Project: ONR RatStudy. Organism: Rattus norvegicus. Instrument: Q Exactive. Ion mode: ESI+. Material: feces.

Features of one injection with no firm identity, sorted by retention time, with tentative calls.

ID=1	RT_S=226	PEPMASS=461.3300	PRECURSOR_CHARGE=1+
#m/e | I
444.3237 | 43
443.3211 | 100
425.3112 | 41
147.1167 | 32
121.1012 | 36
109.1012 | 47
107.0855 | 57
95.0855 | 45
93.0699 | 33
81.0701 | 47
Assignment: Precursor loses H2O to 443.3211, 2 H2O to 425.3112. Candidate ion formulas, none certain: C25H49O5S+ 0.53. Top candidate: [M+H]+ of C25H48O5S. Under C25H49O5S+: peaks explained: 443.3211 C25H47O4S+, 425.3112 C25H45O3S+, 147.1167 C11H15+, 109.1012 C8H13+, 107.0855 C8H11+, 95.0855 C7H11+, 93.0699 C7H9+, 81.0701 C6H9+.

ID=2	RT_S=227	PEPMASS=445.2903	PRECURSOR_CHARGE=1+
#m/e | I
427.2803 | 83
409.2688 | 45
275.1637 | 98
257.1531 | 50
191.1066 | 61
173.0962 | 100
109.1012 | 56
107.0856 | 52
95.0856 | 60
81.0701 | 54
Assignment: Precursor loses H2O to 427.2803, 2 H2O to 409.2688. Fragments with one fitting formula: 109.1012 C8H13+, 107.0856 C8H11+, 95.0856 C7H11+, 81.0701 C6H9+.

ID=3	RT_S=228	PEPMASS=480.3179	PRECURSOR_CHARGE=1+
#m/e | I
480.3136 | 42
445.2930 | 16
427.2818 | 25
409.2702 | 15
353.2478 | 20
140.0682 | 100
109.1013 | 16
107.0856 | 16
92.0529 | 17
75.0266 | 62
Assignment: Ion formula probably C27H46NO4S+. A better scan would help confirm this.
Peak assignments: m/z 75.0266 C3H7S+ | m/z 92.0529 C3H10NS+ | m/z 107.0856 C8H11+ | m/z 109.1013 C8H13+ | m/z 353.2478 C24H33O2+ | m/z 480.3136 C27H46NO4S+ precursor

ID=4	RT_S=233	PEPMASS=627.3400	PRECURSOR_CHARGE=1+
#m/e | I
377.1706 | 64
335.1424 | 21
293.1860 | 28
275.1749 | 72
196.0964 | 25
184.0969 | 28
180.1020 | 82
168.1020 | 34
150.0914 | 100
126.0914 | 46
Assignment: Ion C33H47N4O8+, likely [M+H]+ of C33H46N4O8; structure open. Likely class: Tetrapyrroles and derivatives. A better scan would help confirm this.
Peak assignments: m/z 126.0914 C7H12NO+ | m/z 150.0914 C9H12NO+ | m/z 168.1020 C9H14NO2+ | m/z 180.1020 C10H14NO2+ | m/z 184.0969 C9H14NO3+ | m/z 196.0964 C10H14NO3+ | m/z 275.1749 C16H23N2O2+ | m/z 293.1860 C16H25N2O3+ | m/z 335.1424 C25H19O+ | m/z 377.1706 C19H25N2O6+

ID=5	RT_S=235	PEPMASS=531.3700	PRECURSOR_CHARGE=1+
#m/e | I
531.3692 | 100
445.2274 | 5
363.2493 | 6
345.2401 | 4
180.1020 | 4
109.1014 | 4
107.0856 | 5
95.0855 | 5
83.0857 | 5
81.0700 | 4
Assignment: Ion formula probably C32H51O6+. A better scan would help confirm this.
Peak assignments: m/z 81.0700 C6H9+ | m/z 83.0857 C6H11+ | m/z 95.0855 C7H11+ | m/z 107.0856 C8H11+ | m/z 109.1014 C8H13+ | m/z 345.2401 C22H33O3+ | m/z 531.3692 C32H51O6+ precursor

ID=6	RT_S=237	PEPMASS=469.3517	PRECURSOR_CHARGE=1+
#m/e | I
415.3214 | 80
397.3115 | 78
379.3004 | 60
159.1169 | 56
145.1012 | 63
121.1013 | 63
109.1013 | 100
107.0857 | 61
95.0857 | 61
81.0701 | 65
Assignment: Ion C27H49O6+, likely [M+H]+ of C27H48O6; structure open.
Peak assignments: m/z 81.0701 C6H9+ | m/z 95.0857 C7H11+ | m/z 107.0857 C8H11+ | m/z 109.1013 C8H13+ | m/z 145.1012 C11H13+ | m/z 159.1169 C12H15+ | m/z 379.3004 C27H39O+ | m/z 397.3115 C27H41O2+ | m/z 415.3214 C27H43O3+

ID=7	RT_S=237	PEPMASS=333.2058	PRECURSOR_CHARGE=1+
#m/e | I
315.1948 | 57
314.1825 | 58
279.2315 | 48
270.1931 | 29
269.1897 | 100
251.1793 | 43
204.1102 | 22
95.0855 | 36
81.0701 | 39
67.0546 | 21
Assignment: Ion C20H29O4+, likely [M+H]+ of C20H28O4; structure open.
Peak assignments: m/z 67.0546 C5H7+ | m/z 81.0701 C6H9+ | m/z 95.0855 C7H11+ | m/z 251.1793 C19H23+ | m/z 269.1897 C19H25O+ | m/z 315.1948 C20H27O3+

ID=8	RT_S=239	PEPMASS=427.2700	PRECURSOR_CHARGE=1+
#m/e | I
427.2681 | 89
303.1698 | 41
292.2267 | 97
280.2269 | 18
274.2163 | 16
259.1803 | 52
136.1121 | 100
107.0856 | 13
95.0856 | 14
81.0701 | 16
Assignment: Fragments with one fitting formula: 136.1121 C9H14N+, 107.0856 C8H11+, 95.0856 C7H11+, 81.0701 C6H9+.

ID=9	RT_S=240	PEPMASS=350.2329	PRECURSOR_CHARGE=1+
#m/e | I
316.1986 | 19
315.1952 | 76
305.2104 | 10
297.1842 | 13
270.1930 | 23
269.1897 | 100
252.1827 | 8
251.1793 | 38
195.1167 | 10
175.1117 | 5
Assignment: Tentatively CC(C)(O)c1ccc2c(c1)C(O)CC1C(C)(C(=O)O)CCCC21C or a related isomer (C20H28O4, [M+NH4]+).
Structure candidates for C20H28O4 [M+NH4]+, most likely first: CC(C)(O)c1ccc2c(c1)C(O)CC1C(C)(C(=O)O)CCCC21C, p=0.28 | CC(CO)c1ccc2c(c1)C(O)CC1C(C)(C(=O)O)CCCC21C, p=0.12 | 1beta,7beta-Dihydroxydehydroabietic acid, CC(C)c1ccc2c(c1)C(O)CC1C(C)(C(=O)O)CCC(O)C21C, p=0.05 | CC(C)(O)c1ccc2c(c1)CCC1C(C)(C(=O)O)CCC(O)C21C, p=0.03 | CC(O)(CO)c1ccc2c(c1)CCC1C(C)(C(=O)O)CCCC21C, p=0.03 | other, p=0.49
Peak assignments: m/z 175.1117 C12H15O+ | m/z 251.1793 C19H23+ | m/z 269.1897 C19H25O+ | m/z 297.1842 C20H25O2+ | m/z 305.2104 C19H29O3+ | m/z 315.1952 C20H27O3+

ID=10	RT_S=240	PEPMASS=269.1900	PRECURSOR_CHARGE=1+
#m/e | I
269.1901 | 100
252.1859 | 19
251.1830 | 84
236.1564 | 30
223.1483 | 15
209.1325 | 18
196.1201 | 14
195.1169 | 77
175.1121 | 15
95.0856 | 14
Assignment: Ion formula C19H25O+; adduct and structure open.
Peak assignments: m/z 95.0856 C7H11+ | m/z 175.1121 C12H15O+ | m/z 195.1169 C15H15+ | m/z 209.1325 C16H17+ | m/z 223.1483 C17H19+ | m/z 236.1564 C18H20+• | m/z 269.1901 C19H25O+ precursor

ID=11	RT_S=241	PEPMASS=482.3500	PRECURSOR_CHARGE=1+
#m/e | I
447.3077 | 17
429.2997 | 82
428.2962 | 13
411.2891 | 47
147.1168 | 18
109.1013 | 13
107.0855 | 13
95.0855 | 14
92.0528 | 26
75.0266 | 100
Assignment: Ion C27H48NO6+, likely [M+NH4]+ of C27H44O6; structure open. Likely class: Steroids and steroid derivatives. A better scan would help confirm this.
Peak assignments: m/z 95.0855 C7H11+ | m/z 107.0855 C8H11+ | m/z 109.1013 C8H13+ | m/z 147.1168 C11H15+ | m/z 411.2891 C27H39O3+ | m/z 429.2997 C27H41O4+ | m/z 447.3077 C27H43O5+

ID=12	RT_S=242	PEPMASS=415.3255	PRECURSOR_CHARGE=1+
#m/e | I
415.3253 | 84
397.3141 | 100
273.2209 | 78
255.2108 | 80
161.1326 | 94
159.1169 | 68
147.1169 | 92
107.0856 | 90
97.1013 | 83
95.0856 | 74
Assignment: Precursor loses H2O to 397.3141. Fragments with one fitting formula: 161.1326 C12H17+, 159.1169 C12H15+, 147.1169 C11H15+, 107.0856 C8H11+, 97.1013 C7H13+, 95.0856 C7H11+. Candidate ion formulas, none certain: C24H47O3S+ 0.15.

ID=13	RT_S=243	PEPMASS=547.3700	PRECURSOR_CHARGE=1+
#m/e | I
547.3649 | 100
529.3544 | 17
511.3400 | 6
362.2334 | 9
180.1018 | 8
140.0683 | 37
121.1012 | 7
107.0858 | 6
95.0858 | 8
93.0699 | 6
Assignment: Fragments with one fitting formula: 107.0858 C8H11+, 95.0858 C7H11+, 93.0699 C7H9+.

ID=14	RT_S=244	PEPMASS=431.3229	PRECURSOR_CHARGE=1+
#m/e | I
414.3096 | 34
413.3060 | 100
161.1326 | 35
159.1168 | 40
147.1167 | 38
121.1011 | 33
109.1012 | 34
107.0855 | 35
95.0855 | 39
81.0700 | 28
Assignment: Fragments with one fitting formula: 161.1326 C12H17+, 159.1168 C12H15+, 147.1167 C11H15+, 109.1012 C8H13+, 107.0855 C8H11+, 95.0855 C7H11+, 81.0700 C6H9+.

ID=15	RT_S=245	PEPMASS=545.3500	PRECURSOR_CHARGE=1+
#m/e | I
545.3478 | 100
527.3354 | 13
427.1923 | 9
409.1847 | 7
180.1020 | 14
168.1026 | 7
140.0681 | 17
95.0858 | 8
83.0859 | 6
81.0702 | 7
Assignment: Ion formula probably C32H49O7+. A better scan would help confirm this.
Peak assignments: m/z 81.0702 C6H9+ | m/z 83.0859 C6H11+ | m/z 95.0858 C7H11+ | m/z 527.3354 C32H47O6+ | m/z 545.3478 C32H49O7+ precursor

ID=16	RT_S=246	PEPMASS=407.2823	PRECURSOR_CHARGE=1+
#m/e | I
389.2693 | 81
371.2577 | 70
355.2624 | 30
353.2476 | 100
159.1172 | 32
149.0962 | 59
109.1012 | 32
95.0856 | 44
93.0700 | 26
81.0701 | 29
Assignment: Ion C24H39O5+, likely [M+H]+ of C24H38O5; structure open. A better scan would help confirm this.
Peak assignments: m/z 81.0701 C6H9+ | m/z 93.0700 C7H9+ | m/z 95.0856 C7H11+ | m/z 109.1012 C8H13+ | m/z 149.0962 C10H13O+ | m/z 159.1172 C12H15+ | m/z 353.2476 C24H33O2+ | m/z 371.2577 C24H35O3+ | m/z 389.2693 C24H37O4+

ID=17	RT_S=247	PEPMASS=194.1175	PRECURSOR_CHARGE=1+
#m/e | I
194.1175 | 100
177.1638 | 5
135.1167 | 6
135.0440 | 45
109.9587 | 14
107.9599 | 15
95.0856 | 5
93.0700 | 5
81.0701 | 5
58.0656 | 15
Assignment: Ion C11H16NO2+, likely [M+H]+ of C11H15NO2; structure open.
Peak assignments: m/z 58.0656 C3H8N+ | m/z 81.0701 C6H9+ | m/z 93.0700 C7H9+ | m/z 95.0856 C7H11+ | m/z 135.0440 C8H7O2+ | m/z 135.1167 C10H15+ | m/z 194.1175 C11H16NO2+ precursor

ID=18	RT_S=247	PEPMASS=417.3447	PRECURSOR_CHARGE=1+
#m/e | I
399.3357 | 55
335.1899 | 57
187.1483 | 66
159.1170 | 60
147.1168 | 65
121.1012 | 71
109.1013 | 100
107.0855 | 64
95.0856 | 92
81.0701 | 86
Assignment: Precursor loses H2O to 399.3357. Candidate ion formulas, none certain: C26H45N2O2+ 0.63. Top candidate: [M+H]+ of C26H44N2O2. Under C26H45N2O2+: main product ions: 399.3357 C26H43N2O+, 187.1483 C14H19+, 159.1170 C12H15+, 147.1168 C11H15+, 109.1013 C8H13+, 107.0855 C8H11+, 95.0856 C7H11+, 81.0701 C6H9+.

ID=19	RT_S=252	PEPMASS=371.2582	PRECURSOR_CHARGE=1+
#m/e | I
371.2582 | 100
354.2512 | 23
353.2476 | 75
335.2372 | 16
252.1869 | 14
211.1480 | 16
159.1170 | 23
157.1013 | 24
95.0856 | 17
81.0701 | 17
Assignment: Ion C24H35O3+, likely [M+H-2H2O]+ of C24H38O5; structure open. Likely class: Steroids and steroid derivatives.
Structure candidates for C24H38O5 [M+H-2H2O]+, most likely first: CC(CCC(=O)O)C1CCC2C3C(=CC(O)C12C)C1(C)CCC(O)CC1CC3O, p=0.12 | CC(CCC(=O)O)C1CCC2C3C(=O)C(O)C4CC(O)CCC4(C)C3CCC12C, p=0.10 | CC(CCC(=O)O)C1CCC2C3C(O)C=C4CC(O)CCC4(C)C3C(O)CC12C, p=0.03 | other, p=0.75
Peak assignments: m/z 81.0701 C6H9+ | m/z 95.0856 C7H11+ | m/z 157.1013 C12H13+ | m/z 159.1170 C12H15+ | m/z 211.1480 C16H19+ | m/z 252.1869 C19H24+• | m/z 335.2372 C24H31O+ | m/z 353.2476 C24H33O2+ | m/z 371.2582 C24H35O3+ precursor

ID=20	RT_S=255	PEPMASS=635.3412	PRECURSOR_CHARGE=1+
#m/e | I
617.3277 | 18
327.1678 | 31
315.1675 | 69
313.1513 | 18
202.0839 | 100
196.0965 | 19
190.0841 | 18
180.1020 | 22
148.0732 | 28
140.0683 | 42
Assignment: Ion formula probably C33H48N4NaO7+.
Peak assignments: m/z 140.0683 C5H11NNaO2+ | m/z 148.0732 C7H11NNaO+ | m/z 180.1020 C10H14NO2+ | m/z 190.0841 C9H13NNaO2+ | m/z 196.0965 C10H14NO3+ | m/z 202.0839 C10H13NNaO2+ | m/z 617.3277 C33H46N4NaO6+

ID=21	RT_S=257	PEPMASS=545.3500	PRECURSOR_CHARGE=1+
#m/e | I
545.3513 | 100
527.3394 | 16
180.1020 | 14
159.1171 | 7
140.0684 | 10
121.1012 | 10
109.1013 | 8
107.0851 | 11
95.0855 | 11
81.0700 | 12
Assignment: Ion formula probably C32H49O7+. A better scan would help confirm this.
Peak assignments: m/z 81.0700 C6H9+ | m/z 95.0855 C7H11+ | m/z 107.0851 C8H11+ | m/z 109.1013 C8H13+ | m/z 159.1171 C12H15+ | m/z 527.3394 C32H47O6+ | m/z 545.3513 C32H49O7+ precursor

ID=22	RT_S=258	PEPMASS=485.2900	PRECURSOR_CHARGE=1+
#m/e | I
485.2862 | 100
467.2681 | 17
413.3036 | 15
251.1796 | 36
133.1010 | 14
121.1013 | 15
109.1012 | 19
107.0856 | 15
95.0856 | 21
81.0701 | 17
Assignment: Ion formula probably C29H41O6+.
Peak assignments: m/z 81.0701 C6H9+ | m/z 95.0856 C7H11+ | m/z 107.0856 C8H11+ | m/z 109.1012 C8H13+ | m/z 133.1010 C10H13+ | m/z 251.1796 C19H23+ | m/z 413.3036 C27H41O3+ | m/z 485.2862 C29H41O6+ precursor

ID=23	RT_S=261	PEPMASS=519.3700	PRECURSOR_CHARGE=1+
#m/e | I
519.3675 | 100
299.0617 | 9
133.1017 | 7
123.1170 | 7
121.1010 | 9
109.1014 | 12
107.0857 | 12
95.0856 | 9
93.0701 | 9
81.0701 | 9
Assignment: Fragments with one fitting formula: 133.1017 C10H13+, 123.1170 C9H15+, 109.1014 C8H13+, 107.0857 C8H11+, 95.0856 C7H11+, 93.0701 C7H9+, 81.0701 C6H9+.

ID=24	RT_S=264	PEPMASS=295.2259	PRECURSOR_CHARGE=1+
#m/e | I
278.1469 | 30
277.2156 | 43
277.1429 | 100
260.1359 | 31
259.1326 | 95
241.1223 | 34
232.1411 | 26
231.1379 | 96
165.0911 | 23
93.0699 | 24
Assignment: Ion formula C18H31O3+; adduct and structure open. A better scan would help confirm this. Some main peaks are unassigned, so the spectrum may be mixed.

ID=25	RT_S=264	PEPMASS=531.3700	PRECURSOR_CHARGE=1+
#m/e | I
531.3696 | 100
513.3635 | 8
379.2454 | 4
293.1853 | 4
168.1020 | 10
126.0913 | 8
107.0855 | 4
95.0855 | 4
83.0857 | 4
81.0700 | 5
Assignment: Fragments with one fitting formula: 107.0855 C8H11+, 95.0855 C7H11+, 83.0857 C6H11+, 81.0700 C6H9+.

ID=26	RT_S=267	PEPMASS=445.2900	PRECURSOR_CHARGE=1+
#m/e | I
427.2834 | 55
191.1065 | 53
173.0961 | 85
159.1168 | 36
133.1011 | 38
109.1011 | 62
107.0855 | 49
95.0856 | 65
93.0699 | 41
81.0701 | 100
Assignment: Candidate ion formulas, none certain: C22H41N2O7+ 0.66; C25H42NaO5+ 0.16. Top candidate: [M+H]+ of C22H40N2O7. Under C22H41N2O7+: fragments: 427.2834 C22H39N2O6+, 191.1065 C12H15O2+, 173.0961 C12H13O+, 159.1168 C12H15+, 133.1011 C10H13+, 109.1011 C8H13+, 107.0855 C8H11+, 95.0856 C7H11+, 93.0699 C7H9+, 81.0701 C6H9+. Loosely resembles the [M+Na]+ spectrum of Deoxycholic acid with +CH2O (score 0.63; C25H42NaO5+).

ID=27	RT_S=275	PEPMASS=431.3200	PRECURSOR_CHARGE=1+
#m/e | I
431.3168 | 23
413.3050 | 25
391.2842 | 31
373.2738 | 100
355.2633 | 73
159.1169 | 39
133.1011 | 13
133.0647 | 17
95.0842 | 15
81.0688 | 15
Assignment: Fragments with one fitting formula: 159.1169 C12H15+, 133.1011 C10H13+.

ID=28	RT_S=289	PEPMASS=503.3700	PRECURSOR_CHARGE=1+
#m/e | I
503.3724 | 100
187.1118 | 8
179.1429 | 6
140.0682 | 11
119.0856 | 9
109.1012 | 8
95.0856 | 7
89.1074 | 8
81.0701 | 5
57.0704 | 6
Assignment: Ion formula probably C31H51O5+. A better scan would help confirm this.
Peak assignments: m/z 57.0704 C4H9+ | m/z 81.0701 C6H9+ | m/z 95.0856 C7H11+ | m/z 109.1012 C8H13+ | m/z 119.0856 C9H11+ | m/z 179.1429 C12H19O+ | m/z 187.1118 C13H15O+ | m/z 503.3724 C31H51O5+ precursor

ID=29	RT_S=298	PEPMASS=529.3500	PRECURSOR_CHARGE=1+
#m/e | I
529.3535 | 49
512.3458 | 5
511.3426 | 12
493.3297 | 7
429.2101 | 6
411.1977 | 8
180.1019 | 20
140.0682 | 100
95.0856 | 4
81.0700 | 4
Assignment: Ion formula C30H50NaO6+; adduct and structure open. A better scan would help confirm this. Some main peaks are unassigned, so the spectrum may be mixed.

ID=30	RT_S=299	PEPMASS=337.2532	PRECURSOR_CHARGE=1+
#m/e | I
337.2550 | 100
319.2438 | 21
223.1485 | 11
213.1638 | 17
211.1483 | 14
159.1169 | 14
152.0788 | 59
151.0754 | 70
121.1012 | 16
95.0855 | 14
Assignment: Ion formula probably C24H33O+. May be an in-source fragment.
Peak assignments: m/z 95.0855 C7H11+ | m/z 159.1169 C12H15+ | m/z 211.1483 C16H19+ | m/z 213.1638 C16H21+ | m/z 223.1485 C17H19+ | m/z 319.2438 C24H31+ | m/z 337.2550 C24H33O+ precursor
